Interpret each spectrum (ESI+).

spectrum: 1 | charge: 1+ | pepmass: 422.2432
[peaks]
    m=61.040 h=57
    m=114.066 h=61 "C4H8N3O+"
    m=123.117 h=63 "C9H15+"
    m=130.065 h=999 "C9H8N+"
    m=168.102 h=592 "C9H14NO2+"
    m=180.102 h=129 "C10H14NO2+"
    m=197.081 h=257
    m=202.107 h=76
    m=293.185 h=271 "C16H25N2O3+"
    m=296.352 h=68
Likely formula C25H31N3O3 ([M+H]+, ion C25H32N3O3+). Estimated probability 0.86. tR 294 s.

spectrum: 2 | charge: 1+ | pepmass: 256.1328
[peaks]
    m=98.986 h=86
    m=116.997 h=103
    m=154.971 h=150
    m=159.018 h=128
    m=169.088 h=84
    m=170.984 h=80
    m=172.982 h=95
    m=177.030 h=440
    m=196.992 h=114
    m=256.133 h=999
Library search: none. No formula scored well. tR 316 s.

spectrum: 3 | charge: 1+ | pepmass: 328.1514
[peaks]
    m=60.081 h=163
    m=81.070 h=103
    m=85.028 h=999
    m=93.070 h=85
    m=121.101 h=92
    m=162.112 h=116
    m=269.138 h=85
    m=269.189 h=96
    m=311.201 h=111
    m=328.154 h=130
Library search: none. No formula scored well. Fragments with one fitting formula: 121.101 C9H13+, 93.070 C7H9+, 85.028 C4H5O2+, 81.070 C6H9+, 60.081 C3H10N+. tR 229 s.

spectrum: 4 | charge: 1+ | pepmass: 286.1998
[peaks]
    m=60.081 h=91 "C3H10N+"
    m=61.040 h=202
    m=81.070 h=80 "C6H9+"
    m=85.028 h=999 "C4H5O2+"
    m=95.086 h=68 "C7H11+"
    m=109.101 h=84 "C8H13+"
    m=133.101 h=69 "C10H13+"
    m=185.132 h=73 "C14H17+"
    m=226.216 h=310
    m=286.200 h=405 "C15H28NO4+ precursor"
Ion formula probably C15H28NO4+. Estimated probability 0.59. tR 277 s.

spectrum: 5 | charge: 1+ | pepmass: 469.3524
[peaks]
    m=81.070 h=357 "C6H9+"
    m=107.086 h=304 "C8H11+"
    m=109.101 h=343 "C8H13+"
    m=253.195 h=685 "C19H25+"
    m=255.211 h=999 "C19H27+"
    m=271.204 h=523
    m=293.172 h=452
    m=311.236 h=414
    m=379.301 h=619 "C27H39O+ loss of H10O5"
    m=397.312 h=538 "C27H41O2+ loss of H8O4"
Likely formula C27H48O6 ([M+H]+, ion C27H49O6+). Likely class: Steroids and steroid derivatives. Estimated probability 0.89. tR 261 s.

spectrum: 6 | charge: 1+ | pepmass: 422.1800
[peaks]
    m=85.028 h=129 "C4H5O2+"
    m=91.054 h=999 "C7H7+"
    m=120.081 h=858 "C8H10N+"
    m=141.018 h=310 "C6H5O4+"
    m=166.086 h=163 "C9H12NO2+"
    m=175.148 h=57 "C13H19+"
    m=193.159 h=95 "C13H21O+"
    m=218.155 h=118 "C14H20NO+"
    m=246.148 h=49 "C15H20NO2+"
    m=324.107 h=76 "C15H18NO7+ loss of C6H10O"
Ion formula probably C21H28NO8+. Another ion of the same compound would help confirm this. Estimated probability 0.82. tR 242 s.

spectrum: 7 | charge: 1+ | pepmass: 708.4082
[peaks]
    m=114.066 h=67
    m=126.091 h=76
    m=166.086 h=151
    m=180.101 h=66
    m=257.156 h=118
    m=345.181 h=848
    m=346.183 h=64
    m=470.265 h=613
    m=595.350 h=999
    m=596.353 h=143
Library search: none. No formula scored well. Fragments with one fitting formula: 126.091 C7H12NO+, 114.066 C4H8N3O+. tR 266 s.

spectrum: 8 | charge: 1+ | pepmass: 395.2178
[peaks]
    m=61.040 h=143
    m=81.070 h=42 "C6H9+"
    m=175.111 h=30
    m=179.070 h=182 "C10H11O3+"
    m=219.102 h=38
    m=317.174 h=999 "C19H25O4+ loss of C4H7Na"
    m=318.176 h=82
    m=335.185 h=51
Ion formula probably C23H32NaO4+. Another ion of the same compound would help confirm this. Estimated probability 0.56. tR 318 s.

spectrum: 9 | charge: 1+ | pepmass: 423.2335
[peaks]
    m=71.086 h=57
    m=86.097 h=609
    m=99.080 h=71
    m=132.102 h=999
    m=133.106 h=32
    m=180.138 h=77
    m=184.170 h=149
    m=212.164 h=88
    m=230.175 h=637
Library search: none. Tentative formulas, best first: C18H35N2O9+ 0.30. Fragments with one fitting formula: 132.102 C6H14NO2+, 99.080 C6H11O+, 86.097 C5H12N+, 71.086 C5H11+. tR 233 s.

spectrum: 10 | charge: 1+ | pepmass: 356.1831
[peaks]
    m=60.081 h=47 "C3H10N+"
    m=81.070 h=48 "C6H9+"
    m=85.028 h=125 "C4H5O2+"
    m=93.070 h=30 "C7H9+"
    m=135.117 h=75 "C10H15+"
    m=153.128 h=30 "C10H17O+"
    m=159.117 h=31 "C12H15+"
    m=188.068 h=129 "C9H11NNaO2+"
    m=209.115 h=260 "C10H18NaO3+"
    m=356.183 h=999 "C19H27NNaO4+ precursor"
Likely formula C19H27NO4 ([M+Na]+, ion C19H27NNaO4+). Likely class: Carboxylic acids and derivatives. Another ion of the same compound would help confirm this. Estimated probability 0.87. tR 269 s.

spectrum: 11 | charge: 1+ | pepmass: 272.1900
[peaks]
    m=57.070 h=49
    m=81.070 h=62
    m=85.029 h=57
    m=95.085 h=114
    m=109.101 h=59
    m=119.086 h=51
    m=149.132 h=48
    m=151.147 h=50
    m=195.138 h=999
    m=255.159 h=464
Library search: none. No formula scored well. Fragments with one fitting formula: 109.101 C8H13+, 95.085 C7H11+, 81.070 C6H9+. tR 283 s.

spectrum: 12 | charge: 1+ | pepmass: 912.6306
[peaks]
    m=145.101 h=43 "C11H13+"
    m=309.257 h=330 "C23H33+"
    m=310.261 h=34
    m=337.252 h=92 "C24H33O+"
    m=355.263 h=191 "C24H35O2+"
    m=373.274 h=42 "C24H37O3+"
    m=412.286 h=38
    m=430.296 h=143 "C26H40NO4+"
    m=448.306 h=999 "C26H42NO5+"
    m=449.310 h=129
Likely formula C26H41NO5 ([2M+NH4]+, ion C52H86N3O10+). Likely class: Steroids and steroid derivatives. Another ion of the same compound would help confirm this. Estimated probability 0.78. tR 290 s.

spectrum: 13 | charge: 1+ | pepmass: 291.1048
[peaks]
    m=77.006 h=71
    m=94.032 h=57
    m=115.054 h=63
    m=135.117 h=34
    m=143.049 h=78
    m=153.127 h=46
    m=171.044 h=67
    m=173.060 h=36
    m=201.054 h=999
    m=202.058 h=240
Ion formula probably C15H16NO5+. What was isolated is the M+1 isotope of that ion. Estimated probability 0.67. tR 237 s.

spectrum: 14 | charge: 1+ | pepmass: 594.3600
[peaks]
    m=84.045 h=289 "C4H6NO+"
    m=126.055 h=999 "C6H8NO2+"
    m=138.055 h=587 "C7H8NO2+"
    m=144.065 h=120 "C6H10NO3+"
    m=168.066 h=205 "C8H10NO3+"
    m=180.102 h=121 "C10H14NO2+"
    m=186.076 h=187 "C8H12NO4+"
    m=204.087 h=942 "C8H14NO5+"
    m=303.169 h=55
    m=345.180 h=65
Tentatively CC(=O)NC1C(OC2C=C3CC(O)CCC3(C)C3CCC4(C)C(C(C)CCC(=O)O)CCC4C23)OC(CO)C(O)C1O or a related isomer (C32H51NO9, [M+H]+). Likely class: Steroids and steroid derivatives. Estimated probability 0.51. tR 266 s.
Ranked candidates: 34% CC(=O)NC1C(OC2C=C3CC(O)CCC3(C)C3CCC4(C)C(C(C)CCC(=O)O)CCC4C23)OC(CO)C(O)C1O as [M+H]+; 8% CC(=O)NC1C(OC2CCC3(C)C(C2)C(O)C(O)C2C4CCC(C(C)CCC(=O)O)C4(C)CCC23)OC(CO)C(O)C1O as [M+H-H2O]+; 58% not listed

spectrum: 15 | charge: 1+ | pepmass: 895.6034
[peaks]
    m=145.101 h=165 "C11H13+"
    m=309.257 h=471 "C23H33+"
    m=310.260 h=57
    m=337.252 h=167 "C24H33O+"
    m=355.263 h=349 "C24H35O2+"
    m=373.274 h=123 "C24H37O3+"
    m=412.284 h=59 "C26H38NO3+"
    m=430.295 h=217 "C26H40NO4+"
    m=448.306 h=999 "C26H42NO5+"
    m=449.309 h=120
Ion formula probably C52H83N2O10+. Likely class: Steroids and steroid derivatives. Estimated probability 0.89. tR 289 s.

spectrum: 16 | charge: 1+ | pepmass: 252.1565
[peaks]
    m=67.054 h=329 "C5H7+"
    m=81.070 h=538 "C6H9+"
    m=95.085 h=331 "C7H11+"
    m=109.101 h=229 "C8H13+"
    m=121.101 h=254 "C9H13+"
    m=135.117 h=227 "C10H15+"
    m=209.117 h=999
    m=210.120 h=244
    m=211.108 h=413
    m=252.157 h=264 "C12H23NNaO3+ precursor"
Likely formula C12H23NO3 ([M+Na]+, ion C12H23NNaO3+). Likely class: Carboxylic acids and derivatives. Another ion of the same compound would help confirm this. Estimated probability 0.85. tR 264 s.

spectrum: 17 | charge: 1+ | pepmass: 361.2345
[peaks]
    m=81.070 h=68 "C6H9+"
    m=84.013 h=58
    m=95.086 h=64 "C7H11+"
    m=122.027 h=80
    m=123.117 h=110 "C9H15+"
    m=130.050 h=65
    m=361.236 h=999 "C20H34NaO4+ precursor"
Ion formula probably C20H34NaO4+. Estimated probability 0.51. tR 305 s.

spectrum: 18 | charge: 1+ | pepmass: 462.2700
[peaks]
    m=85.028 h=49 "C4H5O2+"
    m=86.096 h=999 "C5H12N+"
    m=87.100 h=43
    m=119.086 h=55 "C9H11+"
    m=132.102 h=579 "C6H14NO2+"
    m=141.018 h=157 "C6H5O4+"
    m=240.232 h=50 "C15H30NO+"
    m=268.226 h=81 "C16H30NO2+"
    m=286.236 h=91 "C16H32NO3+"
    m=297.815 h=54
Ion formula probably C22H40NO9+. Another ion of the same compound would help confirm this. Estimated probability 0.68. tR 318 s.

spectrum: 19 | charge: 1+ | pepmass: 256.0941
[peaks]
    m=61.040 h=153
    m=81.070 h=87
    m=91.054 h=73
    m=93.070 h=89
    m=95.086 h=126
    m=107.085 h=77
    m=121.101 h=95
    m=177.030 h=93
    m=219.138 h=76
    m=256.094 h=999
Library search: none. No formula scored well. Fragments with one fitting formula: 121.101 C9H13+, 107.085 C8H11+, 95.086 C7H11+, 93.070 C7H9+, 91.054 C7H7+, 81.070 C6H9+. tR 206 s.

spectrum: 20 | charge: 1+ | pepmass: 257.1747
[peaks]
    m=81.070 h=306 "C6H9+"
    m=93.070 h=306 "C7H9+"
    m=95.086 h=378 "C7H11+"
    m=119.086 h=336 "C9H11+"
    m=123.080 h=302 "C8H11O+"
    m=141.091 h=245 "C8H13O2+"
    m=175.148 h=395 "C13H19+ loss of CH6O4"
    m=185.132 h=232 "C14H17+ loss of H8O4"
    m=203.143 h=483 "C14H19O+ loss of 3 H2O"
    m=221.154 h=999 "C14H21O2+ loss of 2 H2O"
Likely formula C14H24O4 ([M+H]+, ion C14H25O4+). Likely class: Fatty Acyls. Estimated probability 0.92. tR 210 s.

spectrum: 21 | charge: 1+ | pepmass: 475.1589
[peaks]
    m=61.040 h=289
    m=107.049 h=648 "C7H7O+"
    m=123.044 h=234 "C7H7O2+"
    m=133.065 h=999 "C9H9O+"
    m=167.070 h=898 "C9H11O3+"
    m=180.102 h=166
    m=263.105 h=279 "C18H15O2+"
    m=281.116 h=389 "C18H17O3+"
    m=299.125 h=303
    m=300.156 h=595
Likely formula C24H26O10 ([M+H]+, ion C24H27O10+). Likely class: Lignan glycosides. This scan alone may not settle the call. Estimated probability 0.90. tR 212 s.
Ranked candidates for C24H26O10 [M+H]+: 33% Enterolactone 3''-glucuronide, O=C1OCC(Cc2cccc(OC3OC(C(=O)O)C(O)C(O)C3O)c2)C1Cc1cccc(O)c1; 29% Enterolactone 3'-glucuronide, O=C1OCC(Cc2cccc(O)c2)C1Cc1cccc(OC2OC(C(=O)O)C(O)C(O)C2O)c1; 38% not listed

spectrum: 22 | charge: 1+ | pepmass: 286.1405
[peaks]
    m=61.040 h=150
    m=81.070 h=96 "C6H9+"
    m=85.028 h=537 "C4H5O2+"
    m=95.086 h=95 "C7H11+"
    m=149.133 h=101 "C11H17+"
    m=175.016 h=220
    m=188.068 h=180 "C9H11NNaO2+ loss of C6H10O"
    m=222.044 h=106
    m=227.128 h=100 "C13H18NNaO+•"
    m=286.141 h=999 "C15H21NNaO3+ precursor"
Ion formula probably C15H21NNaO3+. Estimated probability 0.59. tR 272 s.

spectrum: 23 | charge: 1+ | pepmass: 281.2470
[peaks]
    m=69.070 h=278 "C5H9+"
    m=81.070 h=251 "C6H9+"
    m=83.086 h=91 "C6H11+"
    m=95.085 h=290 "C7H11+"
    m=97.101 h=85 "C7H13+"
    m=123.117 h=102 "C9H15+"
    m=133.065 h=417
    m=133.101 h=98 "C10H13+"
    m=150.078 h=127
    m=281.247 h=999 "C18H33O2+ precursor"
Ion formula C18H33O2+; adduct and structure open. Estimated probability 1.00. tR 315 s.
Ranked candidates for C18H32O2 [M+H]+: 6% 2-tridecyl-2,3-dihydropyran-6-one, CCCCCCCCCCCCCC1CC=CC(=O)O1; 5% 2-tetradecyl-2H-furan-5-one, CCCCCCCCCCCCCCC1C=CC(=O)O1; 89% not listed

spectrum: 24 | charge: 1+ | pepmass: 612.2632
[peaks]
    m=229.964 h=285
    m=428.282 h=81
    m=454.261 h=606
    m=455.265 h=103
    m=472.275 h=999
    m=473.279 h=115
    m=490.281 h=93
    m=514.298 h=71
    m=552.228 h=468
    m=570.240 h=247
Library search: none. No formula scored well. tR 302 s.

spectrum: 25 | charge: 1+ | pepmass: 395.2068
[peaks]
    m=81.070 h=295 "C6H9+"
    m=95.085 h=317 "C7H11+"
    m=105.070 h=313 "C8H9+"
    m=107.086 h=395 "C8H11+"
    m=109.101 h=293 "C8H13+"
    m=135.117 h=316 "C10H15+"
    m=145.101 h=468 "C11H13+"
    m=159.117 h=451 "C12H15+"
    m=201.164 h=999 "C15H21+"
    m=219.175 h=355 "C15H23O+"
Ion formula probably C21H31O7+. Estimated probability 0.81. tR 239 s.

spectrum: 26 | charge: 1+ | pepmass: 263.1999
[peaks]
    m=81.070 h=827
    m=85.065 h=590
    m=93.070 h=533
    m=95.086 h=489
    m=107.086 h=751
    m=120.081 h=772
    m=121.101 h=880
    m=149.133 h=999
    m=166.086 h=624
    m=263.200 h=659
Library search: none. Tentative formulas, best first: C17H27O2+ 0.87. Under C17H27O2+: fragments: 149.133 C11H17+, 121.101 C9H13+, 107.086 C8H11+, 95.086 C7H11+, 93.070 C7H9+, 85.065 C5H9O+, 81.070 C6H9+. tR 277 s.

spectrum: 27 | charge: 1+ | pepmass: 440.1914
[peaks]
    m=85.029 h=161 "C4H5O2+"
    m=120.081 h=999 "C8H10N+"
    m=131.049 h=68 "C9H7O+"
    m=141.018 h=292 "C6H5O4+"
    m=149.060 h=55 "C9H9O2+"
    m=166.086 h=203 "C9H12NO2+"
    m=218.154 h=147 "C14H20NO+"
    m=246.149 h=102 "C15H20NO2+"
    m=263.162 h=63
    m=324.107 h=60 "C15H18NO7+"
Ion formula probably C21H30NO9+. Estimated probability 0.86. tR 240 s.

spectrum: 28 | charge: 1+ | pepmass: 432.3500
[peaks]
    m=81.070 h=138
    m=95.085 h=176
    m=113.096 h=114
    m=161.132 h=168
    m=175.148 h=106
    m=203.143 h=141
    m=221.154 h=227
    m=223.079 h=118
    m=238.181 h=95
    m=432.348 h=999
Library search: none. Tentative formulas, best first: C24H50NO3S+ 0.40. Fragments with one fitting formula: 161.132 C12H17+, 113.096 C7H13O+, 95.085 C7H11+, 81.070 C6H9+. tR 222 s.

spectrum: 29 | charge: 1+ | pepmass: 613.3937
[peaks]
    m=81.070 h=121 "C6H9+"
    m=109.101 h=270 "C8H13+"
    m=127.111 h=227 "C8H15O+"
    m=141.018 h=395 "C6H5O4+"
    m=203.179 h=108 "C15H23+"
    m=215.180 h=135 "C16H23+"
    m=309.257 h=395 "C23H33+"
    m=327.268 h=348 "C23H35O+"
    m=365.320 h=556
    m=383.331 h=999 "C27H43O+"
Likely formula C33H56O10 ([M+H]+, ion C33H57O10+). Likely class: Steroids and steroid derivatives. Estimated probability 0.78. tR 313 s.

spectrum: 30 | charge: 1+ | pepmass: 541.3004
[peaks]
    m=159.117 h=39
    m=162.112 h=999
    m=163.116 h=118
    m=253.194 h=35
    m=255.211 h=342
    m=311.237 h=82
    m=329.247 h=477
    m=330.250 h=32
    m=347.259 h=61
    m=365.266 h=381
Ion formula C28H45O10+; adduct and structure open. tR 275 s.

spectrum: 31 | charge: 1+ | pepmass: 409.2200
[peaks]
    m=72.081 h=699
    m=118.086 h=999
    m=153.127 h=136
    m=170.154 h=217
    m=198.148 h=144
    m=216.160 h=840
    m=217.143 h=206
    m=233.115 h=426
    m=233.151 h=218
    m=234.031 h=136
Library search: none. No formula scored well. Fragments with one fitting formula: 118.086 C5H12NO2+, 72.081 C4H10N+. tR 209 s.

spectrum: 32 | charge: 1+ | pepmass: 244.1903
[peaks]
    m=57.070 h=195 "C4H9+"
    m=62.060 h=105 "C2H8NO+"
    m=71.086 h=113 "C5H11+"
    m=83.022 h=256
    m=84.960 h=90
    m=86.096 h=999 "C5H12N+"
    m=99.080 h=105 "C6H11O+"
    m=146.118 h=461 "C7H16NO2+ loss of C6H10O"
    m=163.002 h=275
    m=184.170 h=91 "C11H22NO+ loss of C2H4O2"
Likely formula C13H25NO3 ([M+H]+, ion C13H26NO3+). Likely class: Carboxylic acids and derivatives. Estimated probability 0.84. tR 303 s.

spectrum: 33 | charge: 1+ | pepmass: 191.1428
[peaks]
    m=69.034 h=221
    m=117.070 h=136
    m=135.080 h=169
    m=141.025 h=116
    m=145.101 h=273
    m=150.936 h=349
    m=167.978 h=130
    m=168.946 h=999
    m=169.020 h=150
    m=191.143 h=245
Ion formula probably C13H19O+. Some main peaks are unassigned, so the spectrum may be mixed. tR 292 s.

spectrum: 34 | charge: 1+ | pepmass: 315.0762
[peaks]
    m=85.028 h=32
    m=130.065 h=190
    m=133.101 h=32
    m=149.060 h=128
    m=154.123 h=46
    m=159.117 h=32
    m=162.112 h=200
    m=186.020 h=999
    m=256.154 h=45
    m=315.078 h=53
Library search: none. No formula scored well. Fragments with one fitting formula: 130.065 C9H8N+. tR 216 s.

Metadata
Organism: Homo sapiens
Acquired on: Q Exactive
Preparation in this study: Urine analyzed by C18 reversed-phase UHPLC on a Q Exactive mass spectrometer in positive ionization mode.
Material: urine
Method: C18 RP-UHPLC positive mode, Q Exactive
Clinical group: healthy
Project: SEED Grants - - Urine
